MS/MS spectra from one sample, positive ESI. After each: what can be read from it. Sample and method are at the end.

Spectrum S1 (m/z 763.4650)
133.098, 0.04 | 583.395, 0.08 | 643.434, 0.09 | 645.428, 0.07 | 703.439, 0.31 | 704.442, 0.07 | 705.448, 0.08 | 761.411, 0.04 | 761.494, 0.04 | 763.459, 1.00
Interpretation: Precursor loses C2H4O2 to 703.439, C6H12O6 to 583.395. Observed at 12.3 min.

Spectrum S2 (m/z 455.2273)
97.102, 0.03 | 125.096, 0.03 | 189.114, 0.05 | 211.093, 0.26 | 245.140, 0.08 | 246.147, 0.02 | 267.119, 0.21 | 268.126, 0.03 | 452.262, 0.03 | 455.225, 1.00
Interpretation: Ion formula probably C21H36NaO9+. Observed at 9.8 min.
Annotated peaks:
97.102 C7H13+
125.096 C8H13O+
189.114 C9H17O4+
211.093 C9H16NaO4+
245.140 C12H21O5+
267.119 C12H20NaO5+
455.225 C21H36NaO9+ (precursor)

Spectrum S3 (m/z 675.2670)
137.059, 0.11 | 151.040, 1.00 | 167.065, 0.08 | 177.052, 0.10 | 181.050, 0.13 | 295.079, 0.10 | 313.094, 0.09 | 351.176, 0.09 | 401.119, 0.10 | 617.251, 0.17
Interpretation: Tentatively COc1cc(CC(CO)C(CO)Cc2ccc(OC3OC(COC(=O)c4ccc(O)c(OC)c4)C(O)C(O)C3O)c(OC)c2)ccc1O or a related isomer (C34H42O14, [M+H]+). This scan alone may not settle the call. Confidence 0.52. Observed at 9.1 min.
Annotated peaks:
137.059 C8H9O2+
151.040 C8H7O3+
181.050 C9H9O4+
313.094 C14H17O8+
351.176 C26H23O+
401.119 C21H21O8+
Structure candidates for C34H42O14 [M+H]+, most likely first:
0.33 COc1cc(CC(CO)C(CO)Cc2ccc(OC3OC(COC(=O)c4ccc(O)c(OC)c4)C(O)C(O)C3O)c(OC)c2)ccc1O
0.67 not listed

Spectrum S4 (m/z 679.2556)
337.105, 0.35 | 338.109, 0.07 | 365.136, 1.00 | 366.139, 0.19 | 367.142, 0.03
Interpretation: Tentative formulas, best first: C40H39O10+ 0.19. Observed at 11.4 min.

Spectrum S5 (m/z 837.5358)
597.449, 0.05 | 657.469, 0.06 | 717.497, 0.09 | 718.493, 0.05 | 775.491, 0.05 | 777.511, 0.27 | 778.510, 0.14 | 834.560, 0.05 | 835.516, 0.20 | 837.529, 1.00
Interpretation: Precursor loses C2H4O2 to 777.511, C6H12O6 to 657.469. Observed at 12.3 min.

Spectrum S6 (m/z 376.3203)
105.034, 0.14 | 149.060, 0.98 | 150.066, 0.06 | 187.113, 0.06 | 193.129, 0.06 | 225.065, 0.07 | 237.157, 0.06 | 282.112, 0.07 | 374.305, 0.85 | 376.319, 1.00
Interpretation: Ion formula probably C24H42NO2+. Confidence 0.63. Observed at 12.2 min.
Annotated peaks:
105.034 C7H5O+
149.060 C9H9O2+
187.113 C13H15O+
376.319 C24H42NO2+ (precursor)

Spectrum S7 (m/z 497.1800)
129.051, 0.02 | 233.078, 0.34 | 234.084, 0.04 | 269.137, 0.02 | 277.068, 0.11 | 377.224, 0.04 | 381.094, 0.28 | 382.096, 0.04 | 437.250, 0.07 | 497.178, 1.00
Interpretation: Likely formula C25H30O9 ([M+Na]+, ion C25H30NaO9+). Likely class: Benzene and substituted derivatives. Confidence 0.87. Observed at 10.4 min.
Annotated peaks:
129.051 C4H10NaO3+
233.078 C11H14NaO4+
381.094 C19H18NaO7+
497.178 C25H30NaO9+ (precursor)

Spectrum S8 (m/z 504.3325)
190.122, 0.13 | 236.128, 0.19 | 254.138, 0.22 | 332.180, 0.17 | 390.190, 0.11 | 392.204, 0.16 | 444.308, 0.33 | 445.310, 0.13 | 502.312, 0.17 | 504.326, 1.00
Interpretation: Ion formula probably C27H47NNaO6+. Confidence 0.61. Observed at 12.0 min.
Annotated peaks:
332.180 C17H27NNaO4+
390.190 C19H29NNaO6+
392.204 C19H31NNaO6+
444.308 C25H43NNaO4+
504.326 C27H47NNaO6+ (precursor)

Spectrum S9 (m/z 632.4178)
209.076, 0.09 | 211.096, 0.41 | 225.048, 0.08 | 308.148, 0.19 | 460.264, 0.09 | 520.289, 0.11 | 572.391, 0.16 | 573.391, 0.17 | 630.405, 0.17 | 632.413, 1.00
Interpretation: Precursor loses C2H4O2 to 572.391. Observed at 12.4 min.

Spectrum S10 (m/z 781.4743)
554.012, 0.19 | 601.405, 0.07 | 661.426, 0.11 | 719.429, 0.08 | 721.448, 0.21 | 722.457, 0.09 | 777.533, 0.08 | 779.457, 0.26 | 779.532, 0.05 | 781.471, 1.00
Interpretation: Precursor loses C2H4O2 to 721.448, C6H12O6 to 601.405. Observed at 11.7 min.

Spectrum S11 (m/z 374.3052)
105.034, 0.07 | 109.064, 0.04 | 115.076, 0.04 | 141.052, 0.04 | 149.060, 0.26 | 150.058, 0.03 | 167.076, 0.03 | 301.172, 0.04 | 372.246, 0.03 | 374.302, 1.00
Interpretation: Tentative formulas, best first: C24H40NO2+ 0.19. Observed at 12.2 min.

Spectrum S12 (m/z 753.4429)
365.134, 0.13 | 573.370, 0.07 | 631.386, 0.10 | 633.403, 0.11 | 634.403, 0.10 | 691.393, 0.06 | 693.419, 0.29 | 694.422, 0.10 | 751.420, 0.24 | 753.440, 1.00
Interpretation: Precursor loses C2H4O2 to 693.419. Observed at 11.4 min.

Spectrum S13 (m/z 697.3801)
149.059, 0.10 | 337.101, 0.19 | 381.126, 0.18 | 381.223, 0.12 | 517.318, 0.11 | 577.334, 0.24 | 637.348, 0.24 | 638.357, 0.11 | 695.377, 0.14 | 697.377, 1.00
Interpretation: Precursor loses C6H12O6 to 517.318. Observed at 11.0 min.

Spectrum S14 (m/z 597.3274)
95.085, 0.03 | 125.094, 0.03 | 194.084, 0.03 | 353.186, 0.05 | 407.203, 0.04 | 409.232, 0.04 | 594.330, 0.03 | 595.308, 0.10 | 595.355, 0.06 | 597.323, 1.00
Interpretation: Ion formula probably C29H50NaO11+. This scan alone may not settle the call. Observed at 10.5 min.

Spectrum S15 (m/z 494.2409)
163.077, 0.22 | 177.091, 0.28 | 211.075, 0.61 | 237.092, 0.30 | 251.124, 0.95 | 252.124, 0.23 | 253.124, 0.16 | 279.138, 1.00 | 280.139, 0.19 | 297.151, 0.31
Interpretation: The ion is C25H36NO9+. This scan alone may not settle the call. Confidence 0.97. Observed at 8.5 min.
Annotated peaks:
163.077 C10H11O2+
177.091 C11H13O2+
211.075 C14H11O2+
237.092 C16H13O2+
252.124 C13H18NO4+
253.124 C17H17O2+
280.139 C11H22NO7+
297.151 C19H21O3+

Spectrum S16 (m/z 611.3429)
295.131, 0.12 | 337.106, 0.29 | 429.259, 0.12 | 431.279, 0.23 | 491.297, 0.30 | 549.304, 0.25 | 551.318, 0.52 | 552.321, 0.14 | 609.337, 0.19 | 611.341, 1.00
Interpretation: Precursor loses C2H4O2 to 551.318, C6H12O6 to 431.279. Observed at 10.9 min.

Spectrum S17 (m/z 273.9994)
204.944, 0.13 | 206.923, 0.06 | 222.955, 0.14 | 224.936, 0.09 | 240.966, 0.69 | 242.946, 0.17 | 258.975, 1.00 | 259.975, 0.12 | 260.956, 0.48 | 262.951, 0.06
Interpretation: Likely inorganic or metal-containing ion. Confidence 0.80. Observed at 7.9 min.

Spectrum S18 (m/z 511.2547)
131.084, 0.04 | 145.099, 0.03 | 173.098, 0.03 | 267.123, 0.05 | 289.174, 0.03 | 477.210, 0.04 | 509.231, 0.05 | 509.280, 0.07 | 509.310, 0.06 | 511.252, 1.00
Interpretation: Ion formula probably C26H39O10+. The call may need more than this one scan. Observed at 9.8 min.

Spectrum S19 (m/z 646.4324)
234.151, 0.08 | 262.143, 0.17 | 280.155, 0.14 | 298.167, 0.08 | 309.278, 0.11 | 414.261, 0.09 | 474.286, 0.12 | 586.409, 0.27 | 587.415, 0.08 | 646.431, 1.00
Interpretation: Ion formula probably C35H61NNaO8+. This scan alone may not settle the call. Confidence 0.74. Observed at 12.6 min.
Annotated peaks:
234.151 C14H20NO2+
280.155 C15H22NO4+
298.167 C15H24NO5+
414.261 C23H37NNaO4+
474.286 C25H41NNaO6+
586.409 C33H57NNaO6+
646.431 C35H61NNaO8+ (precursor)

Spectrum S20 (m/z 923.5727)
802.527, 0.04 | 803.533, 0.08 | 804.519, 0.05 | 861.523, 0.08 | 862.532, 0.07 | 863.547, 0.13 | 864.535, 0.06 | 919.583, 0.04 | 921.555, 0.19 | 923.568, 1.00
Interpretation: Precursor loses C2H4O2 to 863.547. Observed at 12.2 min.

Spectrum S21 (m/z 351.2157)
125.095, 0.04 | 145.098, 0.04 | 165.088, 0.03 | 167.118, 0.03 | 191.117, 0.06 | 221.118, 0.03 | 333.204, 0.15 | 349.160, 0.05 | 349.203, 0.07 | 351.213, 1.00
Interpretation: Ion formula probably C20H31O5+. This scan alone may not settle the call. Observed at 9.2 min.

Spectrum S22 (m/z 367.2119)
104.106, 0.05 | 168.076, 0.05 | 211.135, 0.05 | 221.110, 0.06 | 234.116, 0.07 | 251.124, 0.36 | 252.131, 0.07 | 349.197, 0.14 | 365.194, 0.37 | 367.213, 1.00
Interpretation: Small ions: 104.106 C5H14NO+. Observed at 9.2 min.

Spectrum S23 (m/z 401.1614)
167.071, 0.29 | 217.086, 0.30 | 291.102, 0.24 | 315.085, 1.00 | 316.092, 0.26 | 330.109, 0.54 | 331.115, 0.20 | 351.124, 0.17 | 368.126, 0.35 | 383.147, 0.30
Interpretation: Tentatively syringaresinol, COc1cc(C2OCC3C(c4cc(OC)c(O)c(OC)c4)OCC23)cc(OC)c1O or a related isomer (C22H26O8, [M+H-H2O]+). Confidence 0.64. Observed at 8.7 min.
Annotated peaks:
167.071 C9H11O3+
217.086 C13H13O3+
291.102 C19H15O3+
315.085 C17H15O6+
351.124 C21H19O5+
383.147 C22H23O6+
Structure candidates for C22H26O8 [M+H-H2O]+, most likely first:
0.40 syringaresinol, COc1cc(C2OCC3C(c4cc(OC)c(O)c(OC)c4)OCC23)cc(OC)c1O
0.60 not listed

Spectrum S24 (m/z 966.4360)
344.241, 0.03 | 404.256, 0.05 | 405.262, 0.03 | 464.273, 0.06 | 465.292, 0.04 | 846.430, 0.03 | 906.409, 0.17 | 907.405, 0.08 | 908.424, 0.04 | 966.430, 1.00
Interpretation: Precursor loses C2H4O2 to 906.409. Observed at 10.6 min.

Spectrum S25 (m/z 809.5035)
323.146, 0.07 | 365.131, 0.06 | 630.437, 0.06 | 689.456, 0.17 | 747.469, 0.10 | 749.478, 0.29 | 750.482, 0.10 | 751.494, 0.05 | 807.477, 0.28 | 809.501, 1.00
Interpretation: Precursor loses C2H4O2 to 749.478. Observed at 12.1 min.

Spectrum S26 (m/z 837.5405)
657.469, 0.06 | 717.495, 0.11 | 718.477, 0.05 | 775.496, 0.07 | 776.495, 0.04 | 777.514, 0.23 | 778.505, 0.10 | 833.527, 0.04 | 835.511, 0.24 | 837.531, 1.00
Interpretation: Precursor loses C2H4O2 to 777.514. Observed at 12.3 min.

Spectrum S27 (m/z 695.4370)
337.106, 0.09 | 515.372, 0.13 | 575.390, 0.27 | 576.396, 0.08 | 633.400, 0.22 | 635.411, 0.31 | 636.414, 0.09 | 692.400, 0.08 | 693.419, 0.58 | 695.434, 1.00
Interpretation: Precursor loses C2H4O2 to 635.411, C6H12O6 to 515.372. Observed at 11.7 min.

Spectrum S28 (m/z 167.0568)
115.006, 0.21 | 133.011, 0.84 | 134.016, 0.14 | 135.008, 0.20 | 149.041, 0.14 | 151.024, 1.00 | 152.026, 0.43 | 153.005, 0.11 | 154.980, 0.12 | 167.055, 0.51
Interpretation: Ion formula probably C5H11O6+. This scan alone may not settle the call. Confidence 0.76. Observed at 7.9 min.
Annotated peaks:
133.011 C4H5O5+
151.024 C4H7O6+
167.055 C5H11O6+ (precursor)

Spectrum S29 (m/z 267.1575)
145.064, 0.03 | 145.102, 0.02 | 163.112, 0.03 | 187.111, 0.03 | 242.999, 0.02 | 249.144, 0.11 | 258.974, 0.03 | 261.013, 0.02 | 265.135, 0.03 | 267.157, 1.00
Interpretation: Ion formula probably C15H23O4+. This scan alone may not settle the call. Observed at 8.9 min.

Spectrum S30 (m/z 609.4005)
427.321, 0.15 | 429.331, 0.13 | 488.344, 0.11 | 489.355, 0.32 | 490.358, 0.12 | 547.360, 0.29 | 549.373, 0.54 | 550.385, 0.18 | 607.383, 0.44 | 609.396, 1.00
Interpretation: Ion formula probably C32H58NaO9+. Confidence 0.53. Observed at 11.8 min.
Annotated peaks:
427.321 C26H44NaO3+
429.331 C26H46NaO3+
549.373 C30H54NaO7+
609.396 C32H58NaO9+ (precursor)

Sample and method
Organism listed for the study: Colostethus panamansis
MS platform: maXis
Study design: Bacterial isolates cultured from the skin of Panamanian rocket frogs were extracted and profiled by LC-MS/MS to map metabolites onto a 3D frog model. Isolates come from dorsal and ventral body regions of four frogs. Controls include an R2A medium blank and pure compounds.
Medium: R2A broth
Setting: dorsal skin
Extract: ethyl acetate
Data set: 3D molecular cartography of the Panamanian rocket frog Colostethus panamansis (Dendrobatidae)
